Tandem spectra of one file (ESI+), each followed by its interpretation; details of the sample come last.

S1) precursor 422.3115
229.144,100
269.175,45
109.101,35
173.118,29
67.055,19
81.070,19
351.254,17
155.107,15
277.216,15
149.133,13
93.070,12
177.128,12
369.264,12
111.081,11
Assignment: Probably MG 18:1;O3, C21H40O7, as [M+NH4]+. Elutes at 2.9 min.
Peak formulas, by exact mass: 369.264 C21H37O5+ (loss of 2 H2O + NH3) | 351.254 C21H35O4+ (loss of H9NO3) | 277.216 C18H29O2+ | 229.144 C12H21O4+ | 177.128 C12H17O+ | 173.118 C9H17O3+ | 155.107 C9H15O2+ | 149.133 C11H17+ | 111.081 C7H11O+ | 109.101 C8H13+ | 93.070 C7H9+ | 81.070 C6H9+ | 67.055 C5H7+

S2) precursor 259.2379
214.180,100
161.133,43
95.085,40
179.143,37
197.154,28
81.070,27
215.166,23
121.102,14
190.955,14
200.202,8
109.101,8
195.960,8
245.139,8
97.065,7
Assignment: Ion C14H31N2O2+, likely [M+H]+ of C14H30N2O2; structure open. A better scan would help confirm this. Elutes at 3.0 min.
Peak formulas, by exact mass: 214.180 C12H24NO2+ (loss of C2H7N) | 200.202 C12H26NO+ (loss of C2H5NO) | 121.102 C9H13+ | 109.101 C8H13+ | 97.065 C6H9O+ | 95.085 C7H11+ | 81.070 C6H9+

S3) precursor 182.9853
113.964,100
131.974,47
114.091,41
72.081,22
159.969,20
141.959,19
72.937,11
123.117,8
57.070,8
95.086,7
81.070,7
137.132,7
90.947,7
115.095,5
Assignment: Probably not a sample metabolite as such: iron adduct ion, FeC5H7N2O2+. Elutes at 3.0 min.

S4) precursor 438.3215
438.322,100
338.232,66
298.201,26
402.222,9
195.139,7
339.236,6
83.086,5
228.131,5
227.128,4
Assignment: Ion formula probably C25H44NO5+. A better scan would help confirm this. Elutes at 3.0 min.
Peak formulas, by exact mass: 438.322 precursor | 338.232 C19H32NO4+ | 298.201 C16H28NO4+ | 227.128 C12H19O4+ | 195.139 C12H19O2+ | 83.086 C6H11+

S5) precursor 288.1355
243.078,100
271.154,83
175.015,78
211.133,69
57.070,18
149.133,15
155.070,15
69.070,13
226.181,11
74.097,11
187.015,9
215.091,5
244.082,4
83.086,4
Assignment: Mass differences fit C2H7N to 243.078. Fragments with one fitting formula: 149.133 C11H17+, 74.097 C4H12N+, 69.070 C5H9+, 57.070 C4H9+. Elutes at 3.1 min.

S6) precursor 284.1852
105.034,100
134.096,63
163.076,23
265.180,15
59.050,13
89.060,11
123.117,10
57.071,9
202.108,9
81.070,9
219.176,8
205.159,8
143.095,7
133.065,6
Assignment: Ion formula probably C15H26NO4+. Likely class: Benzene and substituted derivatives. Elutes at 3.1 min.
Peak formulas, by exact mass: 205.159 C14H21O+ (loss of CH5NO3) | 202.108 C9H16NO4+ (loss of C6H10) | 133.065 C9H9O+ | 123.117 C9H15+ | 105.034 C7H5O+ | 81.070 C6H9+ | 59.050 C3H7O+ | 57.071 C4H9+

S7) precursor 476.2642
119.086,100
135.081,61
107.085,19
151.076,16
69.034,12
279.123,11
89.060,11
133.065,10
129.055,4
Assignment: Ion formula probably C26H38NO7+. Elutes at 3.1 min.
Peak formulas, by exact mass: 279.123 C15H19O5+ | 151.076 C9H11O2+ | 135.081 C9H11O+ | 133.065 C9H9O+ | 129.055 C6H9O3+ | 119.086 C9H11+ | 107.085 C8H11+ | 69.034 C4H5O+

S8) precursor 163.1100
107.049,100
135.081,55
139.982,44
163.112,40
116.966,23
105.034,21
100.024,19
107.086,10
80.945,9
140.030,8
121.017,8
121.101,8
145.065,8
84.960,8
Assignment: Ion C11H15O+, likely [M+H]+ of C11H14O; structure open. Elutes at 3.1 min.
Peak formulas, by exact mass: 163.112 precursor | 135.081 C9H11O+ (loss of C2H4) | 121.101 C9H13+ (loss of C2H2O) | 107.086 C8H11+ (loss of C3H4O) | 107.049 C7H7O+ (loss of C4H8) | 105.034 C7H5O+ (loss of C4H10)

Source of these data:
Source given for the study: environmental samples
Instrument: Q Exactive
Preparation in this study: C18 reversed-phase UHPLC on a Thermo Q Exactive, positive-mode data-dependent LC-MS/MS.
Method: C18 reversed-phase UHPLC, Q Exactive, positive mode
Project: EMP 500 Metabolomics
Tags: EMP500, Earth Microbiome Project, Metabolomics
